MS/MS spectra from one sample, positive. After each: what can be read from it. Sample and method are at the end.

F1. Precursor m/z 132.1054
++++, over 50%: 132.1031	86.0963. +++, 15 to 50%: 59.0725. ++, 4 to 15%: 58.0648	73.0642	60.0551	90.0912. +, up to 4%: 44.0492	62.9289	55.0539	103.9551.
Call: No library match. No formula scored well. Elutes at 11.6 min.

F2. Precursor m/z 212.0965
++++, over 50%: 58.0649 [C3H8N+ dimethyliminium]	41.0381 [C3H5+]. +++, 15 to 50%: 72.0805 [C4H10N+]	45.0330 [C2H5O+]	88.0753 [C4H10NO+]. ++, 4 to 15%: 44.0492 [C2H6N+]	46.0648 [C2H8N+]	59.0488 [C3H7O+]	70.0649 [C4H8N+]	123.0103 [C3H7O3S+]. +, up to 4%: 42.0335	86.0960.
Call: Likely C[N+](C)(CCO)CCCS(=O)(=O)[O-] (C7H18NO4S, [M]+). Likely class: Organic sulfonic acids and derivatives. Elutes at 11.6 min.
Structure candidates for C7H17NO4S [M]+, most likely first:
C[N+](C)(CCO)CCCS(=O)(=O)[O-] (0.81)
other (0.19)

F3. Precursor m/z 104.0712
++++, over 50%: 57.0328 [C3H5O+]. +++, 15 to 50%: 58.0649 [C3H8N+]. ++, 4 to 15%: 77.0384	44.0207	59.0480	55.0543	41.0363	102.0332	45.0316	75.0461	73.0827	51.0240. +, up to 4%: 44.9953.
Call: Ion C4H10NO2+, likely [M+H]+ of C4H9NO2; structure open. This scan alone may not settle the call. Elutes at 11.3 min.
Structure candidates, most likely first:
3-aminoisobutanoic acid, CC(CN)C(=O)O as [M+H]+ (0.09)
carboxy(trimethyl)azanium, C[N+](C)(C)C(=O)O as [M]+ (0.05)
gamma-Aminobutyric acid, NCCCC(=O)O as [M+H]+ (0.03)
other (0.83)

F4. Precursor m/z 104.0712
++++, over 50%: 57.0327 [C3H5O+]. +++, 15 to 50%: 45.0321	44.9977 [CHO2+]	43.0168 [C2H3O+]	58.0642 [C3H8N+]. ++, 4 to 15%: 75.0430 [C3H7O2+]	59.0474	42.0462	55.0513. +, up to 4%: 45.0542.
Call: Likely 3-aminoisobutanoic acid, CC(CN)C(=O)O (C4H9NO2, [M+H]+). Likely class: Carboxylic acids and derivatives. This scan alone may not settle the call. Elutes at 11.5 min.
Structure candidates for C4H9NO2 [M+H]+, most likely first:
3-aminoisobutanoic acid, CC(CN)C(=O)O (0.80)
other (0.20)

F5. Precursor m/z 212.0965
++++, over 50%: 58.0649 [C3H8N+ dimethyliminium]	41.0382 [C3H5+]. +++, 15 to 50%: 72.0807 [C4H10N+]	45.0332 [C2H5O+]	44.0491 [C2H6N+]	88.0755 [C4H10NO+]. ++, 4 to 15%: 46.0647 [C2H8N+]	59.0489 [C3H7O+]	123.0114 [C3H7O3S+]	70.0652 [C4H8N+]	42.0332 [C2H4N+]. +, up to 4%: 56.0493	57.0575	86.0962.
Call: Likely C[N+](C)(CCO)CCCS(=O)(=O)[O-] (C7H18NO4S, [M]+). Likely class: Organic sulfonic acids and derivatives. Elutes at 12.1 min.
Structure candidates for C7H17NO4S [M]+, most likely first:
C[N+](C)(CCO)CCCS(=O)(=O)[O-] (0.81)
other (0.19)

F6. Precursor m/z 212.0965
++++, over 50%: 58.0648 [C3H8N+ dimethyliminium]	41.0381 [C3H5+]. +++, 15 to 50%: 72.0805 [C4H10N+]	45.0332 [C2H5O+]	44.0491 [C2H6N+]	88.0755 [C4H10NO+]. ++, 4 to 15%: 70.0649 [C4H8N+]	46.0649 [C2H8N+]	59.0485 [C3H7O+]	123.0107 [C3H7O3S+]	42.0332 [C2H4N+]. +, up to 4%: 57.0573	90.0910.
Call: Likely C[N+](C)(CCO)CCCS(=O)(=O)[O-] (C7H18NO4S, [M]+). Elutes at 11.0 min.
Structure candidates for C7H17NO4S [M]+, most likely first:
C[N+](C)(CCO)CCCS(=O)(=O)[O-] (0.81)
other (0.19)

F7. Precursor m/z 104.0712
++++, over 50%: 86.0595 [C4H8NO+]	57.0327 [C3H5O+]. +++, 15 to 50%: 104.0702 [C4H10NO2+ precursor]. ++, 4 to 15%: 58.0636	44.0503 [C2H6N+]	45.0329 [C2H5O+]. +, up to 4%: 77.0136.
Call: [M+H]+ of C4H9NO2; a weak lead is 3-aminoisobutanoic acid, CC(CN)C(=O)O or something close to it. Elutes at 11.4 min.
Structure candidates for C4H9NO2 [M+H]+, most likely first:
3-aminoisobutanoic acid, CC(CN)C(=O)O (0.40)
other (0.60)

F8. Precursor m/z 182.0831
++++, over 50%: 93.0569 [C6H7N+•]	92.0491 [C6H6N+]	94.0641 [C6H8N+]	45.0329 [C2H5O+]	78.0337 [C5H4N+]. +++, 15 to 50%: 138.0544 [C7H8NO2+]	67.0541 [C5H7+]	96.0438 [C5H6NO+]	152.0339 [C7H6NO3+]	65.0383 [C5H5+]	41.0384 [C3H5+]	43.0176 [C2H3O+]	122.0229 [C6H4NO2+]	77.0381 [C6H5+].
Call: Ion C9H12NO3+, likely [M+H]+ of C9H11NO3; structure open. Elutes at 12.2 min.

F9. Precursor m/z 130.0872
++++, over 50%: 42.0336 [C2H4N+]	84.0804 [C5H10N+]. +++, 15 to 50%: 82.0645 [C5H8N+]	44.0493 [C2H6N+]. ++, 4 to 15%: 41.0378 [C3H5+]	67.0421	68.0492 [C4H6N+]	58.0651 [C3H8N+]	56.0494 [C3H6N+]. +, up to 4%: 69.0573	55.0537	70.0645	54.0334.
Call: Tentatively N-Methyl-L-proline, CN1CCCC1C(=O)O (C6H11NO2, [M+H]+). Elutes at 12.0 min.
Structure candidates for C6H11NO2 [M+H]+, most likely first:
N-Methyl-L-proline, CN1CCCC1C(=O)O (0.54)
other (0.46)

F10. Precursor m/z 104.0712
++++, over 50%: 57.0333 [C3H5O+]. +++, 15 to 50%: 58.0644 [C3H8N+]	44.0497 [C2H6N+]	45.0330 [C2H5O+]. ++, 4 to 15%: 60.0802 [C3H10N+]	78.0434	57.0572	69.0331 [C4H5O+]	41.0376 [C3H5+]	104.0684	73.0647. +, up to 4%: 55.0534.
Call: Likely 3-aminoisobutanoic acid, CC(CN)C(=O)O or a close isomer (C4H9NO2, [M+H]+). Elutes at 12.0 min.
Structure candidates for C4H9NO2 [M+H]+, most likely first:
3-aminoisobutanoic acid, CC(CN)C(=O)O (0.45)
other (0.55)

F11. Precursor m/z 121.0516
++++, over 50%: 121.0508 [C5H5N4+ precursor]. +++, 15 to 50%: 94.0396 [C4H4N3+]. ++, 4 to 15%: 67.0289 [C3H3N2+]. +, up to 4%: 52.0180 [C3H2N+]	43.0288.
Call: Likely Purine, c1ncc2nc[nH]c2n1 (C5H4N4, [M+H]+). Elutes at 10.7 min.
Structure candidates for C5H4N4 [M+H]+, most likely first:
Purine, c1ncc2nc[nH]c2n1 (0.86)
other (0.14)

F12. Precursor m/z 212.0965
++++, over 50%: 58.0648 [C3H8N+ dimethyliminium]	41.0381 [C3H5+]. +++, 15 to 50%: 45.0332 [C2H5O+]	72.0805 [C4H10N+]. ++, 4 to 15%: 88.0755 [C4H10NO+]	44.0489 [C2H6N+]	70.0650 [C4H8N+]	46.0649 [C2H8N+]	59.0490 [C3H7O+]	123.0111 [C3H7O3S+]. +, up to 4%: 42.0332.
Call: Likely C[N+](C)(CCO)CCCS(=O)(=O)[O-] (C7H18NO4S, [M]+). Likely class: Organic sulfonic acids and derivatives. Elutes at 10.5 min.
Structure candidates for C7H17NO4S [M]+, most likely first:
C[N+](C)(CCO)CCCS(=O)(=O)[O-] (0.81)
other (0.19)

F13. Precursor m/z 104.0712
++++, over 50%: 58.0646 [C3H8N+]	57.0333 [C3H5O+]	45.0331 [C2H5O+]	41.0380 [C3H5+]. +++, 15 to 50%: 43.0173 [C2H3O+]	77.0127	78.0444	76.0063	59.0476. ++, 4 to 15%: 50.0025	77.0355	51.0216	78.0343	60.0787.
Call: Likely 3-aminoisobutanoic acid, CC(CN)C(=O)O or a close isomer (C4H9NO2, [M+H]+). Likely class: Carboxylic acids and derivatives. Elutes at 12.0 min.
Structure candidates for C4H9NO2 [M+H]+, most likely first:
3-aminoisobutanoic acid, CC(CN)C(=O)O (0.44)
other (0.56)

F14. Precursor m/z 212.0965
++++, over 50%: 58.0650 [C3H8N+ dimethyliminium]	41.0383 [C3H5+]. +++, 15 to 50%: 45.0331 [C2H5O+]	72.0805 [C4H10N+]. ++, 4 to 15%: 44.0492 [C2H6N+]	70.0650 [C4H8N+]	88.0756 [C4H10NO+]	46.0648 [C2H8N+]	59.0491 [C3H7O+]	123.0111 [C3H7O3S+]. +, up to 4%: 42.0337	55.0180	86.0960.
Call: Likely C[N+](C)(CCO)CCCS(=O)(=O)[O-] (C7H18NO4S, [M]+). Likely class: Organic sulfonic acids and derivatives. Elutes at 10.0 min.
Structure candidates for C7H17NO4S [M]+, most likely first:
C[N+](C)(CCO)CCCS(=O)(=O)[O-] (0.81)
other (0.19)

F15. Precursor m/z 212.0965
++++, over 50%: 212.0951 [C7H18NO4S+ precursor]. +++, 15 to 50%: 90.0912 [C4H12NO+]	123.0109 [C3H7O3S+]	72.0804 [C4H10N+]	168.0682 [C5H14NO3S+]. ++, 4 to 15%: 41.0382 [C3H5+]	58.0645 [C3H8N+]	59.0487 [C3H7O+]	184.0968	46.0649 [C2H8N+]. +, up to 4%: 45.0327 [C2H5O+]	88.0756 [C4H10NO+]	70.0642 [C4H8N+]	114.0545 [C5H8NO2+].
Call: Ion formula C7H18NO4S+; adduct and structure open. Likely class: Organic sulfonic acids and derivatives. Elutes at 10.5 min.
Structure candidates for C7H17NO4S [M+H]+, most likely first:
C[N+](C)(CCO)CCCS(=O)(=O)[O-] (0.30)
other (0.70)

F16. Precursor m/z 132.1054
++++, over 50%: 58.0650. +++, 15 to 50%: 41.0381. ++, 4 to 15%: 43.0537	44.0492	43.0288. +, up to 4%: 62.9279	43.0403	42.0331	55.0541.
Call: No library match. No formula scored well. Elutes at 11.6 min.

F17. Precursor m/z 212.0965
++++, over 50%: 212.0950 [C7H18NO4S+ precursor]. +++, 15 to 50%: 90.0912 [C4H12NO+]	123.0106 [C3H7O3S+]	72.0804 [C4H10N+]	168.0689 [C5H14NO3S+]. ++, 4 to 15%: 41.0380 [C3H5+]	58.0648 [C3H8N+]	59.0491 [C3H7O+]	184.0961	46.0645 [C2H8N+]	45.0331 [C2H5O+]. +, up to 4%: 88.0756 [C4H10NO+]	70.0648 [C4H8N+]	44.0489 [C2H6N+].
Call: Ion formula C7H18NO4S+; adduct and structure open. Likely class: Organic sulfonic acids and derivatives. Elutes at 10.6 min.
Structure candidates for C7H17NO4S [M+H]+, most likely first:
C[N+](C)(CCO)CCCS(=O)(=O)[O-] (0.30)
other (0.70)

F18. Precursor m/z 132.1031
++++, over 50%: 58.0648 [C3H8N+]. +++, 15 to 50%: 41.0381 [C3H5+]	43.0538 [C3H7+]	44.0492 [C2H6N+]. ++, 4 to 15%: 42.0338 [C2H4N+]	62.9291. +, up to 4%: 55.0539	55.0171	59.0727	43.0283	72.0801.
Call: Likely Leucine, CC(C)CC(N)C(=O)O or a close isomer (C6H13NO2, [M+H]+). Likely class: Carboxylic acids and derivatives. Elutes at 11.8 min.
Structure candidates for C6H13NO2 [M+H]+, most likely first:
Leucine, CC(C)CC(N)C(=O)O (0.70)
Norleucine, CCCCC(N)C(=O)O (0.03)
other (0.27)

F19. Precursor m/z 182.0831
++++, over 50%: 182.0821 [C9H12NO3+ precursor]. +++, 15 to 50%: 164.0709 [C9H10NO2+]. ++, 4 to 15%: 96.0445 [C5H6NO+]	87.0438 [C4H7O2+]	136.0862. +, up to 4%: 138.0550 [C7H8NO2+]	43.0171 [C2H3O+]	94.0649 [C6H8N+]	45.0326 [C2H5O+]	136.0399	154.1177	167.0549	124.0413	166.0462.
Call: Ion C9H12NO3+, likely [M+H]+ of C9H11NO3; structure open. Elutes at 12.2 min.

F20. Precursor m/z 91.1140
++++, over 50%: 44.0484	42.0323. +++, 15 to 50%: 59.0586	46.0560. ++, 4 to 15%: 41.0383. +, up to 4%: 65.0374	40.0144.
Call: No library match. No formula scored well. Mass differences fit C2H7N to 46.0560. Elutes at 11.8 min.

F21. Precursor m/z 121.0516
++++, over 50%: 121.0508 [C5H5N4+ precursor]. +++, 15 to 50%: 94.0399 [C4H4N3+]. ++, 4 to 15%: 67.0290 [C3H3N2+]. +, up to 4%: 52.0175 [C3H2N+]	43.0292.
Call: Likely Purine, c1ncc2nc[nH]c2n1 (C5H4N4, [M+H]+). Elutes at 11.2 min.
Structure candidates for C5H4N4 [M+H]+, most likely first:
Purine, c1ncc2nc[nH]c2n1 (0.86)
other (0.14)

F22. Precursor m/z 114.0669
++++, over 50%: 114.0661 [C4H8N3O+ precursor]	44.0493 [C2H6N+]. ++, 4 to 15%: 86.0713 [C3H8N3+]. +, up to 4%: 86.0599	72.0436	70.0650.
Call: Likely Creatinine, CN1CC(=O)NC1=N (C4H7N3O, [M+H]+). Likely class: Carboxylic acids and derivatives. Elutes at 10.2 min.
Structure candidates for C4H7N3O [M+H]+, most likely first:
Creatinine, CN1CC(=O)NC1=N (0.85)
other (0.15)

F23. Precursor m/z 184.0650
++++, over 50%: 60.0806 [C3H10N+ protonated trimethylamine]. +++, 15 to 50%: 45.0331 [C2H5O+]	58.0649 [C3H8N+ dimethyliminium]	104.1068 [C5H14NO+ choline]	45.0570. ++, 4 to 15%: 59.0725	44.0491 [C2H6N+]	71.0727	94.0283 [C5H4NO+]. +, up to 4%: 56.0491	86.0962.
Call: Likely choline sulfate, C[N+](C)(C)CCOS(=O)(=O)[O-] (C5H14NO4S, [M]+). Likely class: Organic sulfuric acids and derivatives. Elutes at 12.4 min.
Structure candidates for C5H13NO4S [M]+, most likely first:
choline sulfate, C[N+](C)(C)CCOS(=O)(=O)[O-] (0.83)
other (0.17)

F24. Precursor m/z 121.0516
++++, over 50%: 121.0509 [C5H5N4+ precursor]. +++, 15 to 50%: 94.0399 [C4H4N3+]. ++, 4 to 15%: 67.0291 [C3H3N2+]. +, up to 4%: 52.0178 [C3H2N+]	43.0286.
Call: Likely Purine, c1ncc2nc[nH]c2n1 (C5H4N4, [M+H]+). Elutes at 12.3 min.
Structure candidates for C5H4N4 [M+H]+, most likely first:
Purine, c1ncc2nc[nH]c2n1 (0.86)
other (0.14)

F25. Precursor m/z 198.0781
++++, over 50%: 154.0499 [C7H8NO3+]	136.0396 [C7H6NO2+]. +++, 15 to 50%: 70.0652 [C4H8N+]	110.0708	198.0765 [C9H12NO4+ precursor]	114.0547 [C5H8NO2+]	180.0666	108.0441 [C6H6NO+]	170.0820	96.0430	116.0698 [C5H10NO2+]. ++, 4 to 15%: 152.0698 [C8H10NO2+]	124.0750 [C7H10NO+]	55.0166.
Call: Ion formula C9H12NO4+; adduct and structure open. This scan alone may not settle the call. Elutes at 11.5 min.
Structure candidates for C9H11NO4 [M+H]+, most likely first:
alapyridaine, CC(C(=O)[O-])[n+]1cc(O)ccc1CO (0.10)
CC(O)C(C(=O)O)n1ccc(=O)cc1 (in silico) (0.03)
other (0.87)

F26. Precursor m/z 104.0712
++++, over 50%: 57.0334 [C3H5O+]. +++, 15 to 50%: 58.0651 [C3H8N+]	45.0322	59.0716. ++, 4 to 15%: 75.0466	41.0388 [C3H5+]	77.0122	44.9963 [CHO2+]	87.0448 [C4H7O2+]	55.0515	77.0380	59.0477	60.0817 [C3H10N+]	45.0551.
Call: Likely 3-aminoisobutanoic acid, CC(CN)C(=O)O (C4H9NO2, [M+H]+). This scan alone may not settle the call. Elutes at 10.5 min.
Structure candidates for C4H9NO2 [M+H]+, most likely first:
3-aminoisobutanoic acid, CC(CN)C(=O)O (0.74)
other (0.26)

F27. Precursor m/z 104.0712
++++, over 50%: 86.0597 [C4H8NO+]	57.0330 [C3H5O+]. +++, 15 to 50%: 104.0700 [C4H10NO2+ precursor]. ++, 4 to 15%: 87.0434 [C4H7O2+]. +, up to 4%: 52.0196.
Call: [M+H]+ of C4H9NO2; a weak lead is 3-aminoisobutanoic acid, CC(CN)C(=O)O or something close to it. Elutes at 12.0 min.
Structure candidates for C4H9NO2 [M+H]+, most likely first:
3-aminoisobutanoic acid, CC(CN)C(=O)O (0.39)
other (0.61)

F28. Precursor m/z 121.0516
++++, over 50%: 121.0509 [C5H5N4+ precursor]. +++, 15 to 50%: 94.0400 [C4H4N3+]. ++, 4 to 15%: 67.0291 [C3H3N2+]. +, up to 4%: 52.0182 [C3H2N+]	43.0286.
Call: Likely Purine, c1ncc2nc[nH]c2n1 (C5H4N4, [M+H]+). Elutes at 10.1 min.
Structure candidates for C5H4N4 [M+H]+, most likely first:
Purine, c1ncc2nc[nH]c2n1 (0.86)
other (0.14)

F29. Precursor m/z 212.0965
++++, over 50%: 58.0648 [C3H8N+ dimethyliminium]. +++, 15 to 50%: 41.0382 [C3H5+]	72.0803 [C4H10N+]. ++, 4 to 15%: 45.0330 [C2H5O+]	44.0492 [C2H6N+]	88.0757 [C4H10NO+]	46.0648 [C2H8N+]	70.0650 [C4H8N+]	42.0334 [C2H4N+]	59.0485 [C3H7O+]. +, up to 4%: 123.0107	86.0954	57.0564	56.0487.
Call: Likely C[N+](C)(CCO)CCCS(=O)(=O)[O-] (C7H18NO4S, [M]+). Likely class: Organic sulfonic acids and derivatives. Elutes at 11.1 min.
Structure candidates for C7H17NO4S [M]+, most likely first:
C[N+](C)(CCO)CCCS(=O)(=O)[O-] (0.81)
other (0.19)

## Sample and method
Sample origin: Mus musculus
MS platform: Agilent 6545 series quadrupole
Preparation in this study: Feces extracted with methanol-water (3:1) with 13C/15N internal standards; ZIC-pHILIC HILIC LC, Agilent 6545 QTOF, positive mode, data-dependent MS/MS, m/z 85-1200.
Sample metadata: material: feces; mouse group: B; time: day 5; strain: C57BL/6
Study: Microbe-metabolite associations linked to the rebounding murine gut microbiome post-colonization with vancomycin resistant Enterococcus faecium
